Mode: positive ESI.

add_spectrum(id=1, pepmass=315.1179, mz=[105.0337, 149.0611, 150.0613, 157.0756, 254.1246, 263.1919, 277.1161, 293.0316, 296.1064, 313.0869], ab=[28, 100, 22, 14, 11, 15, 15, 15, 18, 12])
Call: Best ion formula, uncertain: C16H20NaO5+. This scan alone may not settle the call. tR 65 s.

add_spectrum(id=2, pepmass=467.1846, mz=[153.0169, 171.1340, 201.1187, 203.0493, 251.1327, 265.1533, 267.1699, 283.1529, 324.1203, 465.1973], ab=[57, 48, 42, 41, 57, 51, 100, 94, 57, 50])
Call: Best ion formula, uncertain: C21H32NaO10+. Another ion of the same compound would help confirm this. tR 151 s.

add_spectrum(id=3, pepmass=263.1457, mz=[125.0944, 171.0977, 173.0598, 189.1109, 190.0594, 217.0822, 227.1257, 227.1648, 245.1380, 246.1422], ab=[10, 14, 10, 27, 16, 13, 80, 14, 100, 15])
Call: Best ion formula, uncertain: C8H19N6O4+. This spectrum alone may not be enough to confirm it. tR 179 s.

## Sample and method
Species: Homo sapiens
Instrument: maXis
Preparation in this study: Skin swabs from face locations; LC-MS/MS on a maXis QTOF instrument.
Run details: material: facial skin swab; treatment: no cleanser (washout, water only); time: end of washout, week 4
Data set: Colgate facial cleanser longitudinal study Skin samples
